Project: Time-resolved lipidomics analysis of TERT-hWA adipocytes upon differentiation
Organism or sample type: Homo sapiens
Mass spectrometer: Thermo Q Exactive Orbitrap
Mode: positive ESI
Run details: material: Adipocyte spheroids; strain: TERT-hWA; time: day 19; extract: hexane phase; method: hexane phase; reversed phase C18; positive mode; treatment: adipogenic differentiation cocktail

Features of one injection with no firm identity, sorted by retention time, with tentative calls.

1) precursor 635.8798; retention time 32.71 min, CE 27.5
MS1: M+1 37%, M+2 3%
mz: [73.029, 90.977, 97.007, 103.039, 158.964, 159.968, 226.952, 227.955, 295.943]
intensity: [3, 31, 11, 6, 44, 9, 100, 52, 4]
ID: Likely inorganic or metal-containing ion. Confidence 0.80.

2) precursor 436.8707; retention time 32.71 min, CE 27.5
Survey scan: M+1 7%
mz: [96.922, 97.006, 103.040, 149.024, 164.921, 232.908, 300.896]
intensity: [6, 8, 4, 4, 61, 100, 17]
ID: Likely inorganic or metal-containing ion. Confidence 0.80.

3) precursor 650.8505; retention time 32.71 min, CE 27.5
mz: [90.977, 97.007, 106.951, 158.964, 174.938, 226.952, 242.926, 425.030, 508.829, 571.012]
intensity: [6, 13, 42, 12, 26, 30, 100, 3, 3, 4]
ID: Likely inorganic or metal-containing ion. Confidence 0.80.

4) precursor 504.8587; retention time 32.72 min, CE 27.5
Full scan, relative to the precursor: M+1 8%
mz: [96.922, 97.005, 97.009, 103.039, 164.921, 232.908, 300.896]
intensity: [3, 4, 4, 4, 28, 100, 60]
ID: Likely inorganic or metal-containing ion. Confidence 0.80.

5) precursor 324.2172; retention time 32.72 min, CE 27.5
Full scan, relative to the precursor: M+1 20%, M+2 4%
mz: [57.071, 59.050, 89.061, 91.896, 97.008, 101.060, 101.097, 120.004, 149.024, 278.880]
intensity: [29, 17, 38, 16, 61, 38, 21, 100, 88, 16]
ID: C18H30NO4+; most likely C18H26O4 as [M+NH4]+. No structure assigned. Confidence 0.71.
Fragment ions: 149.024 C8H5O3+; 101.097 C6H13O+; 101.060 C5H9O2+; 59.050 C3H7O+; 57.071 C4H9+
Ranked candidates for C18H26O4 [M+NH4]+: Dipentyl phthalate, CCCCCOC(=O)c1ccccc1C(=O)OCCCCC, p=18%; 2-O-heptyl 1-O-propyl benzene-1,2-dicarboxylate, CCCCCCCOC(=O)c1ccccc1C(=O)OCCC, p=5%; none of these, p=77%

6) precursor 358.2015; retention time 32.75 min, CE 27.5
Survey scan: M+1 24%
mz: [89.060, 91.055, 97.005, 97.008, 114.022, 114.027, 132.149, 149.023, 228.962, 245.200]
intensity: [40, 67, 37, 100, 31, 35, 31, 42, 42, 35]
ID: Best ion formula, uncertain: C21H28NO4+. A better scan would help confirm this. Much of the strong signal is not assigned to this ion.

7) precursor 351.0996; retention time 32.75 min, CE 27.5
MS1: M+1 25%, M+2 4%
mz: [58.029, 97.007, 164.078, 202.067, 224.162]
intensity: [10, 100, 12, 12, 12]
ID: The ion is C19H20KO4+. This ion alone may not settle the call. Much of the strong signal is not assigned to this ion.

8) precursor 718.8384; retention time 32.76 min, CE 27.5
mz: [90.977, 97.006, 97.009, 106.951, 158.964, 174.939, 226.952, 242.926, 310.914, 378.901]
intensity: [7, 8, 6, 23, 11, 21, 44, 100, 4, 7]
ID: Reads as salt cluster ion (C10H10O20Na10K+). Confidence 0.83.

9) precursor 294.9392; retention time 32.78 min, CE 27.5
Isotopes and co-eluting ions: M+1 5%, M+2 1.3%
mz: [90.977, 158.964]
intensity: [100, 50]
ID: Likely inorganic or metal-containing ion. Confidence 0.80.

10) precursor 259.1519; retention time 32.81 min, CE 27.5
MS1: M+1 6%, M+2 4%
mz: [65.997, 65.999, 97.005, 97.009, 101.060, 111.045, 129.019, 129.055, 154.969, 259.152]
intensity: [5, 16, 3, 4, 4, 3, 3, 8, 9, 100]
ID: No formula scored well. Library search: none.

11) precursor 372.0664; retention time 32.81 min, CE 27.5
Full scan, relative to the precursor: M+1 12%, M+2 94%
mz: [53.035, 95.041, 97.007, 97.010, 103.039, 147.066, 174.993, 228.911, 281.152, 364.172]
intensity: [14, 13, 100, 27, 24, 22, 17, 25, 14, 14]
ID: Small ions: 147.066 C6H11O4+, 103.039 C4H7O3+. No formula scored well. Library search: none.

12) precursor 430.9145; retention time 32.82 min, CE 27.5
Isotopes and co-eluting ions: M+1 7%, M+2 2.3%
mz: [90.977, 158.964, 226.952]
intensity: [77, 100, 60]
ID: Reads as salt cluster ion (C6H6O12Na7+). Confidence 0.84.

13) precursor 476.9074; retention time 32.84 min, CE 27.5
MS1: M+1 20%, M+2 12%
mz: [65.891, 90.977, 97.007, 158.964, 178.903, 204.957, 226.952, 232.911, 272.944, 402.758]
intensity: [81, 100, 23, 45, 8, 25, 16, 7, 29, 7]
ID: Likely inorganic or metal-containing ion. Confidence 0.80.

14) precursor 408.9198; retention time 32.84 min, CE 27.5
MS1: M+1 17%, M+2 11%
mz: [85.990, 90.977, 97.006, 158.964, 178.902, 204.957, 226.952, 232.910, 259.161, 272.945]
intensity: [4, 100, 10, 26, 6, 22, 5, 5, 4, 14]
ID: Likely inorganic or metal-containing ion. Confidence 0.80.

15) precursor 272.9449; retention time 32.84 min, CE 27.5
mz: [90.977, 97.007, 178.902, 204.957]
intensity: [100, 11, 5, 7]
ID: Likely inorganic or metal-containing ion. Confidence 0.80. The spectrum may be mixed.

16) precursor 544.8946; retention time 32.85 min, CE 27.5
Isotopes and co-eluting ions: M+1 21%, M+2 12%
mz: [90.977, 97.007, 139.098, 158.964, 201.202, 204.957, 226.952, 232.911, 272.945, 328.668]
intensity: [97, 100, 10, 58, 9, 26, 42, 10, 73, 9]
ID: Likely inorganic or metal-containing ion. Confidence 0.80.

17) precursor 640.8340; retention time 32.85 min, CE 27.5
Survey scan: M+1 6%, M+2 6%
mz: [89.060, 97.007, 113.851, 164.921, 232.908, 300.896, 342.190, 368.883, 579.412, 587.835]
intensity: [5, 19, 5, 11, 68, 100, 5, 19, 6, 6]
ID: Likely inorganic or metal-containing ion. Confidence 0.80.

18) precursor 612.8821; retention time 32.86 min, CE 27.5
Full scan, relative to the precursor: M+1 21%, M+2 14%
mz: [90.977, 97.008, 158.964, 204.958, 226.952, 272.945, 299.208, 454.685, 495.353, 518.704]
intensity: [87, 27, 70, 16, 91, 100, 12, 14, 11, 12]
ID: Likely inorganic or metal-containing ion. Confidence 0.80.

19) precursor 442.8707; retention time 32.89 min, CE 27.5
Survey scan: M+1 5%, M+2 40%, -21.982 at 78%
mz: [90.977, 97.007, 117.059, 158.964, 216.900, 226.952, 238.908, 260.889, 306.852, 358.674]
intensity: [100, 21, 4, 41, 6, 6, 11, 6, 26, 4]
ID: Likely inorganic or metal-containing ion. Confidence 0.80.

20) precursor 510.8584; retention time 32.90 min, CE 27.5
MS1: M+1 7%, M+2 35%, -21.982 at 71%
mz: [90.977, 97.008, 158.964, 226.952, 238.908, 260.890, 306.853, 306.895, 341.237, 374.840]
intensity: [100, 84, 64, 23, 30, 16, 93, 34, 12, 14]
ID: Likely inorganic or metal-containing ion. Confidence 0.80.

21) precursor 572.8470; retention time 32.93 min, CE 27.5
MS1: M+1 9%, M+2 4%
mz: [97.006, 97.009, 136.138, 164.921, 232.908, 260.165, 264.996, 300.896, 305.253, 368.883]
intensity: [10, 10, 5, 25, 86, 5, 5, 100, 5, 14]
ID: Likely inorganic or metal-containing ion. Confidence 0.80.

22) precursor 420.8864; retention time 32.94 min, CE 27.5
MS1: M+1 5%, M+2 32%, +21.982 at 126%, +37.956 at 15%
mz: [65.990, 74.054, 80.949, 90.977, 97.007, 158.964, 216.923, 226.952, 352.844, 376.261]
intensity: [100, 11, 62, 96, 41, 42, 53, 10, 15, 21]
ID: Likely inorganic or metal-containing ion. Confidence 0.80.

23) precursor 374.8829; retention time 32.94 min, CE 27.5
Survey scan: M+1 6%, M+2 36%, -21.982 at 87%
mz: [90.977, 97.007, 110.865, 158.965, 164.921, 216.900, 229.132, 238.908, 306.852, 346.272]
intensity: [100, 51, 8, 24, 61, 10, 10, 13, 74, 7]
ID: Likely inorganic or metal-containing ion. Confidence 0.80.

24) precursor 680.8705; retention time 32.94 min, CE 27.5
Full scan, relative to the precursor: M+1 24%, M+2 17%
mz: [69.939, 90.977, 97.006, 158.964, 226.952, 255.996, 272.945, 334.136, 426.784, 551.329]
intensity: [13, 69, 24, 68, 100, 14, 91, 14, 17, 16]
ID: Likely inorganic or metal-containing ion. Confidence 0.80.

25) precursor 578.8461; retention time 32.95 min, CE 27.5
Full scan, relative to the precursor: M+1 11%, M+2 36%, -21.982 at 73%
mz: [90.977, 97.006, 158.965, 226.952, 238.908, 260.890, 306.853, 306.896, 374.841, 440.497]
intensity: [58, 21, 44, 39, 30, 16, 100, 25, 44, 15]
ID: Likely inorganic or metal-containing ion. Confidence 0.80.

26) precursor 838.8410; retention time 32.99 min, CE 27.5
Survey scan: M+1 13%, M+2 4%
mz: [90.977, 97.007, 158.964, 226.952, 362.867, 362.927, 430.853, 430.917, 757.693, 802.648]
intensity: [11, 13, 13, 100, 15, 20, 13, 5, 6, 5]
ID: Reads as salt cluster ion (C12O12F18Na7+). Confidence 0.73.

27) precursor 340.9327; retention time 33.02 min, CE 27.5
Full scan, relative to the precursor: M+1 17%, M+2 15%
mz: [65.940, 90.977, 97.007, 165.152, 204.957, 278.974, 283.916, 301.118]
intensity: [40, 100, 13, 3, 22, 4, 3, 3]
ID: Likely inorganic or metal-containing ion. Confidence 0.80.

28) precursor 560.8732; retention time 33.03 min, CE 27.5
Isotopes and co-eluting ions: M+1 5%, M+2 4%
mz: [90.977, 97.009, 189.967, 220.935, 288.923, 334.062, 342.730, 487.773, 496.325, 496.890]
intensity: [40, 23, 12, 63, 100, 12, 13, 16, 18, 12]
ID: Likely inorganic or metal-containing ion. Confidence 0.80.

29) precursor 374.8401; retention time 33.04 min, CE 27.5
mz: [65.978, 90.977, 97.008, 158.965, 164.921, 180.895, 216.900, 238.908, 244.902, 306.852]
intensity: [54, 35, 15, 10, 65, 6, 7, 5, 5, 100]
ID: Likely inorganic or metal-containing ion. Confidence 0.80. The spectrum may be mixed.

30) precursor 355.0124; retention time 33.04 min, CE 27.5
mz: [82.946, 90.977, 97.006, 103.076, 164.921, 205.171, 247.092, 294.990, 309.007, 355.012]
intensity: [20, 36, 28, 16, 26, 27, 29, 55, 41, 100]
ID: Precursor loses CH2O2 to 309.007. Small ions: 103.076 C5H11O2+. No formula scored well. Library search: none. The spectrum may be mixed.
